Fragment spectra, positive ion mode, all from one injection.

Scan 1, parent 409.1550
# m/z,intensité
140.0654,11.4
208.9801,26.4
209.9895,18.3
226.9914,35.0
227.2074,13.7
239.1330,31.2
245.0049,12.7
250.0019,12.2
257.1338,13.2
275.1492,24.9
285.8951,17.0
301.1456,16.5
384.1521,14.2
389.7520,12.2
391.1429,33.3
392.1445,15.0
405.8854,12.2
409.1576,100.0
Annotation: Losses from the precursor: H2O to 391.1429. Eluted at 333 s.

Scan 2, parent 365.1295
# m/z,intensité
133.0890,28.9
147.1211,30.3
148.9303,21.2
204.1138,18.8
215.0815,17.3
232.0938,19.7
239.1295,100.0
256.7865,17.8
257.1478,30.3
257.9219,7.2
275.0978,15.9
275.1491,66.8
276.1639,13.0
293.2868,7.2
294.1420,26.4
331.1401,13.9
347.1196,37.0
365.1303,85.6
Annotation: Losses from the precursor: H2O to 347.1196, H2S to 331.1401. Tentative formulas, best first: C15H22N2NaO7+ 0.20; C16H21N4O4S+ 0.08. Eluted at 319 s.

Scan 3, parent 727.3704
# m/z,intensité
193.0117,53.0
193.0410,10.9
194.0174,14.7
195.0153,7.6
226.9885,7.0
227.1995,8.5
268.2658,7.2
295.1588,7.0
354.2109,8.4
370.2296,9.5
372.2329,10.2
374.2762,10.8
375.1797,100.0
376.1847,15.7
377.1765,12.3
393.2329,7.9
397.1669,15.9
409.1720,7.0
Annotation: C32H64NaO12S2+; most likely C16H32O6S as [2M+Na]+. No structure assigned. Class: Fatty Acyls. This ion alone may not settle the call. Eluted at 334 s.
Peaks: m/z 227.1995 C14H27O2+; m/z 295.1588 C13H27O5S+; m/z 393.2329 C19H37O6S+

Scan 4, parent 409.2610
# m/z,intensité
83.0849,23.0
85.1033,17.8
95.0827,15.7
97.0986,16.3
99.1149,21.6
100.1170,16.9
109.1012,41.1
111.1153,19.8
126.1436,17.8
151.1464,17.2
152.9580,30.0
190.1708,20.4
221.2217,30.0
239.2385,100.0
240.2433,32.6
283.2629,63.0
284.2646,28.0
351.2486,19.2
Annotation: Small ions: 111.1153 C8H15+, 109.1012 C8H13+, 83.0849 C6H11+. Tentative formulas, best first: C23H37O6+ 0.08. Eluted at 417 s.

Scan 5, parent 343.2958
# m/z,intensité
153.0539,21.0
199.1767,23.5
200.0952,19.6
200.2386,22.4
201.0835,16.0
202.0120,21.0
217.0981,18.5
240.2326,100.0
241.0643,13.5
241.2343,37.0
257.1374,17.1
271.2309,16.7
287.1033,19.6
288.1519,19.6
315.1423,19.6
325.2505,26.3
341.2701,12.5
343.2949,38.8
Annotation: Tentative composition C19H39N2O3+. Some main peaks are unassigned, so the spectrum may be mixed. Eluted at 337 s.

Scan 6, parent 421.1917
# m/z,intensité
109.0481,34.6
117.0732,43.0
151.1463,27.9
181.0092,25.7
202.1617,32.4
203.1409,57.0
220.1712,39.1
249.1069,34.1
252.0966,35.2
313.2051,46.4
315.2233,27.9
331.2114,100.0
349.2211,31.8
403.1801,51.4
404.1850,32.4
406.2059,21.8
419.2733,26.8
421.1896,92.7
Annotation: Losses from the precursor: H2O to 403.1801. Small ions: 109.0481 C3H9O4+. Eluted at 403 s.

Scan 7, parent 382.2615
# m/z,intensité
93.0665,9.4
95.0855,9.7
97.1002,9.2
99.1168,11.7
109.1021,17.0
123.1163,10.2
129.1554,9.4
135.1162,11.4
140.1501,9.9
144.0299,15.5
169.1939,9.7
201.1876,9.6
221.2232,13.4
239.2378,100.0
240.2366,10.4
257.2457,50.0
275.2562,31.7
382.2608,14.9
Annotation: Small ions: 169.1939 C12H25+, 109.1021 C8H13+, 99.1168 C7H15+, 97.1002 C7H13+, 95.0855 C7H11+. Tentative formulas, best first: C21H36NO5+ 0.12. Eluted at 388 s.

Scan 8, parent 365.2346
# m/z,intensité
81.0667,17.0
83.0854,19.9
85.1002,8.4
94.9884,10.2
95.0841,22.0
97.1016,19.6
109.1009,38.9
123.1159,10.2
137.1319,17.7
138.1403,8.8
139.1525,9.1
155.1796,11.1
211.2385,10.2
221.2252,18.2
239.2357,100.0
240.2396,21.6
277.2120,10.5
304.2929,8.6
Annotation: Small ions: 155.1796 C11H23+, 109.1009 C8H13+, 97.1016 C7H13+, 85.1002 C6H13+, 83.0854 C6H11+. Tentative formulas, best first: C21H33O5+ 0.15; C18H37O5S+ 0.11. Eluted at 390 s.

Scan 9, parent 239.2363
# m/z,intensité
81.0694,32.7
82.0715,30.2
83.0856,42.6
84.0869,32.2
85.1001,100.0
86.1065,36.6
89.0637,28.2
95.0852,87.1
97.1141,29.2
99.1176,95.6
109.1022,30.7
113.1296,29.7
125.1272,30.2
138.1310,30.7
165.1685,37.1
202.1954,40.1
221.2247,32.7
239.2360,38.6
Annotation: Tentative composition C16H31O+. Some main peaks are unassigned, so the spectrum may be mixed. Eluted at 390 s.

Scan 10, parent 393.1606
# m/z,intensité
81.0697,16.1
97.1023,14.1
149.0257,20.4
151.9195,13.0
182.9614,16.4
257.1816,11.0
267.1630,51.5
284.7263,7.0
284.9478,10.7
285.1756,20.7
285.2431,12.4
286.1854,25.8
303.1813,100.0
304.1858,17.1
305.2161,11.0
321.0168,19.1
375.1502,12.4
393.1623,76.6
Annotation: Losses from the precursor: H2O to 375.1502. Small ions: 97.1023 C7H13+, 81.0697 C6H9+. Eluted at 358 s.

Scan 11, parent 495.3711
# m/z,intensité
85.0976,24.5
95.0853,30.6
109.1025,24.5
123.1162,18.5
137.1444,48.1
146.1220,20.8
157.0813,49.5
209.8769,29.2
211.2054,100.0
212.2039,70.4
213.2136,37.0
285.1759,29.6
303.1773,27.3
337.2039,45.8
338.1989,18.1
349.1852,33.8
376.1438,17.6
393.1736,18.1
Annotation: Small ions: 109.1025 C8H13+, 95.0853 C7H11+. Eluted at 352 s.

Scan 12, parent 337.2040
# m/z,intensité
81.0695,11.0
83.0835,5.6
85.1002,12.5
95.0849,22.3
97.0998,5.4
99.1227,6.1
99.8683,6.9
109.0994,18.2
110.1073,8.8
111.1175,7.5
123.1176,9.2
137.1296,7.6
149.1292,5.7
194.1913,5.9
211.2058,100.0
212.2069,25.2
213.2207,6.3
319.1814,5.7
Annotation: Tentative composition C16H33O5S+. This ion alone may not settle the call. Eluted at 346 s.
Peaks: m/z 81.0695 C6H9+; m/z 85.1002 C6H13+; m/z 95.0849 C7H11+; m/z 97.0998 C7H13+; m/z 111.1175 C8H15+; m/z 123.1176 C9H15+; m/z 211.2058 C14H27O+; m/z 213.2207 C14H29O+

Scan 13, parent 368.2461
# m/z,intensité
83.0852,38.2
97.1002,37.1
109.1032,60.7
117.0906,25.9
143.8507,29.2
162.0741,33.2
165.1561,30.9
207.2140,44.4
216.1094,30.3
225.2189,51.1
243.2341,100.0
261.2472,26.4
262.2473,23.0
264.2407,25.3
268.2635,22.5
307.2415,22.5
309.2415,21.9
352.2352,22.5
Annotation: Small ions: 97.1002 C7H13+, 83.0852 C6H11+. Eluted at 383 s.

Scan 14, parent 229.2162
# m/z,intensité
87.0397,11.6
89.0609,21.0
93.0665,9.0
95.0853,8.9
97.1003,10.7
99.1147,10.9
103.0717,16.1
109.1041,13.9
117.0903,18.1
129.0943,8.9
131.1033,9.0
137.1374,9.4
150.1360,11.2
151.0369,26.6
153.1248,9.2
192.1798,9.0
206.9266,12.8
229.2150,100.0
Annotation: The ion is C14H29O2+. Eluted at 348 s.

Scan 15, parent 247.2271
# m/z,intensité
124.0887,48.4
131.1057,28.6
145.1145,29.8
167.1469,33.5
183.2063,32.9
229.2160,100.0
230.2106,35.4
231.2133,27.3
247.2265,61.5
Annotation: The ion is C14H31O3+. This scan alone may not settle the call. Eluted at 357 s.

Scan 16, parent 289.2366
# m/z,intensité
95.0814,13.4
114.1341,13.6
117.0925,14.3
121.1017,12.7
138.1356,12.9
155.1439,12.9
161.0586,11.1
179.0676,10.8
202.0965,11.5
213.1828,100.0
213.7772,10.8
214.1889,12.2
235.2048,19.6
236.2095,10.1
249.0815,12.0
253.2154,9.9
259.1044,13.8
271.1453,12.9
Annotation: Tentative composition C16H33O4+. Eluted at 392 s.

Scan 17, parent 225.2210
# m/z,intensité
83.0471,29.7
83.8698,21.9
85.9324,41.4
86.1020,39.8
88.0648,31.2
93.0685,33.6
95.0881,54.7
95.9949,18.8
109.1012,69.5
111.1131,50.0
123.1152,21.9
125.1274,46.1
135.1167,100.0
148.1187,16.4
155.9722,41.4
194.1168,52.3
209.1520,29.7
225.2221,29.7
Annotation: Tentative composition C15H29O+. Some main peaks are unassigned, so the spectrum may be mixed. Eluted at 384 s.

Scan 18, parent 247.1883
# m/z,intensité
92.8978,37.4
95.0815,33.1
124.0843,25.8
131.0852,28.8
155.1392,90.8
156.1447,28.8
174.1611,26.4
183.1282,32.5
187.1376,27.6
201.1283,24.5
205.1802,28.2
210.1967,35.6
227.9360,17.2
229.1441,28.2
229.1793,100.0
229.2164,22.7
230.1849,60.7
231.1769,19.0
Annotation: The ion is C13H27O4+. This scan alone may not settle the call. Some main peaks are unassigned, so the spectrum may be mixed. Eluted at 314 s.

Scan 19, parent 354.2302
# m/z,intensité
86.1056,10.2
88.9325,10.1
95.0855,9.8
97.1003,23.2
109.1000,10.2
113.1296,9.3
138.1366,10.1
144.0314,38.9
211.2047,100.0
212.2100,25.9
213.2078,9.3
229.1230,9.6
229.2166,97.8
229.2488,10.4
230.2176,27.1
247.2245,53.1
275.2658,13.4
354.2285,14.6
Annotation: Tentative composition C16H36NO5S+. This ion alone may not settle the call. Eluted at 345 s.
Peaks: m/z 95.0855 C7H11+; m/z 97.1003 C7H13+; m/z 109.1000 C8H13+; m/z 211.2047 C14H27O+; m/z 229.2166 C14H29O2+; m/z 247.2245 C14H31O3+; m/z 354.2285 C16H36NO5S+ precursor

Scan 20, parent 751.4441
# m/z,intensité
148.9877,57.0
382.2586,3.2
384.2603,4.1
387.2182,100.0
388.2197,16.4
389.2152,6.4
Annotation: Tentative composition C42H64NaO10+. Eluted at 390 s.
Peaks: m/z 387.2182 C23H31O5+

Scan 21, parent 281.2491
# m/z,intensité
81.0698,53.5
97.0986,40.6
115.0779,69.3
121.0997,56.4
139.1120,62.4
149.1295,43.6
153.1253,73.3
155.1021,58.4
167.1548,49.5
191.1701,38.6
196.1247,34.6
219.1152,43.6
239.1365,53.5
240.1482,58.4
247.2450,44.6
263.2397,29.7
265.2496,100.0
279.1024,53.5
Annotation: Tentative composition C18H33O2+. Some main peaks are unassigned, so the spectrum may be mixed. Eluted at 419 s.

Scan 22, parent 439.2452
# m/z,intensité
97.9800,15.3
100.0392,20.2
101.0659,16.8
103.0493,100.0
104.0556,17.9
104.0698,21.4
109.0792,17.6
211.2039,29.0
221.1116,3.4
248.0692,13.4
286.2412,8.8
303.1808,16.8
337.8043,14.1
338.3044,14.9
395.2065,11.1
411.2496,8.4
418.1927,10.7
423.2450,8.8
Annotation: Small ions: 104.0698 C4H10NO2+, 103.0493 C3H7N2O2+, 100.0392 C4H6NO2+. Tentative formulas, best first: C22H35N2O7+ 0.09. Eluted at 355 s.

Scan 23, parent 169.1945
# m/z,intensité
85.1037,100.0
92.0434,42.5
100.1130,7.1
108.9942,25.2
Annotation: The ion is C12H25+. This scan alone may not settle the call. Some main peaks are unassigned, so the spectrum may be mixed. Eluted at 405 s.

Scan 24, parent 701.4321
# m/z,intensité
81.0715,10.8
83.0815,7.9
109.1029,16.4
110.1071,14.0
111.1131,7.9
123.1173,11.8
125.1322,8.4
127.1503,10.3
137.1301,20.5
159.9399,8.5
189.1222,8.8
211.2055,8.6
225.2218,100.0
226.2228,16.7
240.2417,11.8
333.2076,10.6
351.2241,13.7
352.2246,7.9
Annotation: Small ions: 125.1322 C9H17+, 123.1173 C9H15+. Eluted at 384 s.

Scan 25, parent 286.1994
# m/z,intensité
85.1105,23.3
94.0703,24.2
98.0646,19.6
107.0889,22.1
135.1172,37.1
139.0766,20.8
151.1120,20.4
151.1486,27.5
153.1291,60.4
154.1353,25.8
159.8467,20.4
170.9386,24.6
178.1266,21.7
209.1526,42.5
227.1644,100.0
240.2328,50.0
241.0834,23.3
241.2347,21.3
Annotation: Tentative composition C15H28NO4+. This scan alone may not settle the call. Eluted at 322 s.

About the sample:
Organism listed for the study: Homo sapiens
Acquired on: maXis
Sample: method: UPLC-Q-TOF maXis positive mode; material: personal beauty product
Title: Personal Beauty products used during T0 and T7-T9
